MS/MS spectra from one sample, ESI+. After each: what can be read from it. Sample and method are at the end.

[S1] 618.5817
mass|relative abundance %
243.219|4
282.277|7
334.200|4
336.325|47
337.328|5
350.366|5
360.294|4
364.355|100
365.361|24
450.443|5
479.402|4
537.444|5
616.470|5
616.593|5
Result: Best ion formula, uncertain: C40H76NO3+. Elutes at 9.7 min.

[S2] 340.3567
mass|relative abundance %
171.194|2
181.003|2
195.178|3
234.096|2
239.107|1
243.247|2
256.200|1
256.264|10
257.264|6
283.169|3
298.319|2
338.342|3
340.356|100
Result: Best ion formula, uncertain: C22H46NO+. Elutes at 9.8 min.

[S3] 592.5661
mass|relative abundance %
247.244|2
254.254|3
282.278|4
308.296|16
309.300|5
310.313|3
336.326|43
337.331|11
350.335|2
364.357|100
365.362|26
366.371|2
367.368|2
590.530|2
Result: C38H74NO3+; most likely C38H73NO3 as [M+H]+. No structure assigned. Elutes at 9.8 min.
Peak formulas, by exact mass: 364.357: C24H46NO+ | 336.326: C22H42NO+ | 308.296: C20H38NO+ | 282.278: C18H36NO+

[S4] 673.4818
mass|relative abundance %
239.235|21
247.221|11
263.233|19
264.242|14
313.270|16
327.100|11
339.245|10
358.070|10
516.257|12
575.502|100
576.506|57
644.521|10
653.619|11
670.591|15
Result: C37H70O8P+; most likely C37H69O8P as [M+H]+. No structure assigned. Elutes at 9.8 min.

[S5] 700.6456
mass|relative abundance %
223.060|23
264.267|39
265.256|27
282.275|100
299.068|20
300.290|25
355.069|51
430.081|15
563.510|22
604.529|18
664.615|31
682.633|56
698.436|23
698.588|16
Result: Best ion formula, uncertain: C42H86NO6+. Elutes at 9.9 min.

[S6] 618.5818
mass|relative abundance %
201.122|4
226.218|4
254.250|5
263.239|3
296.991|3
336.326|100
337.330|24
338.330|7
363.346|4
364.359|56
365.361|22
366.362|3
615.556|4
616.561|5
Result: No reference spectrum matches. Tentative formulas, best first: C40H76NO3+ (score 0.46, explains 37%). Elutes at 9.9 min.

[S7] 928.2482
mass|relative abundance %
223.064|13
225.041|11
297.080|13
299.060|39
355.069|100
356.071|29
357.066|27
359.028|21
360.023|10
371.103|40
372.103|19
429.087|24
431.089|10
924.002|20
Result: Likely siloxane background ion. Elutes at 9.9 min.

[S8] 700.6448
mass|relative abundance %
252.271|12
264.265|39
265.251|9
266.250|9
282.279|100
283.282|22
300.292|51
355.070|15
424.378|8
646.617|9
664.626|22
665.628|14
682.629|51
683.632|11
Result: The ion is C42H86NO6+. A better scan would help confirm this. Elutes at 9.9 min.

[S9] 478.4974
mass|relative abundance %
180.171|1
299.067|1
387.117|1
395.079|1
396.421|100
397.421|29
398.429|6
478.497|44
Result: C32H64NO+; most likely C32H63NO as [M+H]+. No structure assigned. Elutes at 10.0 min.
Structure candidates for C32H63NO [M+H]+, most likely first: 10% CCCCCCCCCCCCCCCCCCCCCCCCCC(=O)NC1CCCCC1 (in silico) | 90% something else
Peak formulas, by exact mass: 478.497: C32H64NO+ precursor | 396.421: C26H54NO+ (C6H10 lost)

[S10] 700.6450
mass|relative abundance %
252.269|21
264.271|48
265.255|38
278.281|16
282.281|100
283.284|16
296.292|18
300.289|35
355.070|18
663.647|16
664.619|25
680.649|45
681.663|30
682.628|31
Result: The ion is C42H86NO6+. Elutes at 10.1 min.

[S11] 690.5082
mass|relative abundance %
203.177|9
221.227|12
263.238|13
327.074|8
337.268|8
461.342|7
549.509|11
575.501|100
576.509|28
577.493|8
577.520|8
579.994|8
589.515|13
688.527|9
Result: Best ion formula, uncertain: C37H73NO8P+. Elutes at 10.1 min.
Peak formulas, by exact mass: 577.493: C33H70O5P+ | 576.509: C33H71NO4P+

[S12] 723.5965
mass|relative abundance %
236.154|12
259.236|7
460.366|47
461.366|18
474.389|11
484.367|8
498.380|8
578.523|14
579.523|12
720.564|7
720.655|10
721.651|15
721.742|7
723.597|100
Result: Best ion formula, uncertain: C43H80NO7+. What was isolated is the M+1 isotope of that ion. Elutes at 10.2 min.

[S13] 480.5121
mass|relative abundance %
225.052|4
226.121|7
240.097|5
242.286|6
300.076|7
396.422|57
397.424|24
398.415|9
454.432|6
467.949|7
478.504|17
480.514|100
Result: Best ion formula, uncertain: C32H66NO+. A better scan would help confirm this. Elutes at 10.2 min.

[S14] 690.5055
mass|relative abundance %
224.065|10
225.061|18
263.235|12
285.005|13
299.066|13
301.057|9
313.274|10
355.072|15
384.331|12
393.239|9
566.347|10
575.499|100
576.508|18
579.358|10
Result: The ion is C37H73NO8P+. Elutes at 10.2 min.

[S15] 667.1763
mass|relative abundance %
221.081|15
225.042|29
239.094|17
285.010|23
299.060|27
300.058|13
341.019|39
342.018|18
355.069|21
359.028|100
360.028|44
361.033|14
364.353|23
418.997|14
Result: Likely siloxane background ion. A better scan would help confirm this. Elutes at 10.3 min.

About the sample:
MS platform: maXis
Sample metadata: method: C18 reversed phase, ESI, maXis Q-TOF; run type: blank
Project: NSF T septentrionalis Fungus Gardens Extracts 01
